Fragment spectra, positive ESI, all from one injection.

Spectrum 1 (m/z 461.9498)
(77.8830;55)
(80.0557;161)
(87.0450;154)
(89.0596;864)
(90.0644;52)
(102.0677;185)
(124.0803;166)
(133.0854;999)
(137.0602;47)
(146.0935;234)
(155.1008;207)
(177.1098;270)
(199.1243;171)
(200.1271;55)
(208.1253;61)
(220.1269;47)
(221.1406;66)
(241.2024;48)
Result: By mass alone: 89.0596 C4H9O2+, 87.0450 C4H7O2+. Commonly read as 89.0596 (polyethylene glycol unit), though other structures fit. No formula scored well. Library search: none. It comes off at 3.7 min.

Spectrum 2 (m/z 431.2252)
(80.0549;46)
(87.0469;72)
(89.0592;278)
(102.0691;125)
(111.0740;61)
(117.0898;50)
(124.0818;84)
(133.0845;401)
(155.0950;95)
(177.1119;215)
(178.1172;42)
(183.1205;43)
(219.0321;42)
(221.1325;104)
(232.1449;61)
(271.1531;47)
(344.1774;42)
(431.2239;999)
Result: Best ion formula, uncertain: C19H36NaO9+. Another ion of the same compound would help confirm this. It comes off at 3.7 min.

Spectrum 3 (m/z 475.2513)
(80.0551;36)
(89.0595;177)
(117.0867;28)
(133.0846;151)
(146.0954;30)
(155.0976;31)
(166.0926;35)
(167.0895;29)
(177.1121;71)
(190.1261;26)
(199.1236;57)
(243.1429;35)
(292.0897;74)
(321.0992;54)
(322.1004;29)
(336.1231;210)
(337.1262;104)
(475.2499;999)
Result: Best ion formula, uncertain: C21H40NaO10+. Another ion of the same compound would help confirm this. It comes off at 3.8 min.

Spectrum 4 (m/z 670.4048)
(80.0551;143)
(87.0433;99) <C4H7O2+>
(89.0596;620) <C4H9O2+>
(124.0845;91)
(133.0862;999) <C6H13O3+>
(144.0758;101)
(155.0948;115)
(177.1137;467) <C11H15NO+•>
(178.1162;101)
(221.1399;355) <C13H19NO2+•>
(243.1519;215)
(276.1570;101)
(336.1229;112) <C20H18NO4+>
(351.1993;107) <C16H31O8+>
(659.3750;173)
(667.9104;366)
(668.3962;273)
(668.9034;149)
Result: Best ion formula, uncertain: C31H60NO14+. A better scan would help confirm this. Estimated probability 0.75. It comes off at 3.7 min.

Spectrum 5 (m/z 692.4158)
(87.0440;221) <C4H7O2+>
(89.0597;799)
(133.0846;999)
(134.0900;125)
(143.1077;141)
(166.0892;312)
(177.1124;623)
(199.1289;315)
(206.9334;127)
(221.1346;343)
(233.1339;105)
(243.1507;310)
(265.1693;290) <C18H21N2+>
(407.0241;119)
(595.3358;108)
(681.9128;130)
(689.9114;567)
(690.3992;177)
Result: Best ion formula, uncertain: C42H54N5O4+. A better scan would help confirm this. Estimated probability 0.71. It comes off at 3.7 min.

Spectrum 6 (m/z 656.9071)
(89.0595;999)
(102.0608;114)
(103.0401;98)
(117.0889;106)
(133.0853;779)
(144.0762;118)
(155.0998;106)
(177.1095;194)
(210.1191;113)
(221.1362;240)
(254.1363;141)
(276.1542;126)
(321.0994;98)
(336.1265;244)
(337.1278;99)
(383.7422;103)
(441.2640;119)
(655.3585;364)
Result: By mass alone: 144.0762 C5H10N3O2+, 89.0595 C4H9O2+. Commonly read as 89.0595 (polyethylene glycol unit), though other structures fit. No formula scored well. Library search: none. It comes off at 3.7 min.

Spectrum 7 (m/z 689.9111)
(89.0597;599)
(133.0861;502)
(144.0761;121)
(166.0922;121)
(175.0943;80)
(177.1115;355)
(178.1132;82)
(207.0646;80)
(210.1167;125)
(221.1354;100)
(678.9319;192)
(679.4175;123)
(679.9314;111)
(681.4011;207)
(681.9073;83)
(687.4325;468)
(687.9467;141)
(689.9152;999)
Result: By mass alone: 144.0761 C5H10N3O2+, 133.0861 C6H13O3+, 89.0597 C4H9O2+. Commonly read as 133.0861 (polyethylene glycol unit), 89.0597 (polyethylene glycol unit), though other structures fit. No formula scored well. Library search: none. It comes off at 3.7 min.

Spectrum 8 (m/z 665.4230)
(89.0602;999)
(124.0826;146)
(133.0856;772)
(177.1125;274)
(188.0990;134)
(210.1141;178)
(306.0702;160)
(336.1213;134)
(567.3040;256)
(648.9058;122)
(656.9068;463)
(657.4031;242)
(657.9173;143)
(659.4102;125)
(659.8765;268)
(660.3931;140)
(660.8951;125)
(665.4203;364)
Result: C32H66KO11+; most likely C32H66O11 as [M+K]+. No structure assigned. It comes off at 3.7 min.

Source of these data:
Organism: Homo sapiens
Mass spectrometer: maXis
Study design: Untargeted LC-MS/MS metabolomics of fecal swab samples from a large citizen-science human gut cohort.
Material: feces
Extract: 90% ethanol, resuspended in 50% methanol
Clinical group: healthy
Project: AmericanGut3K dataset
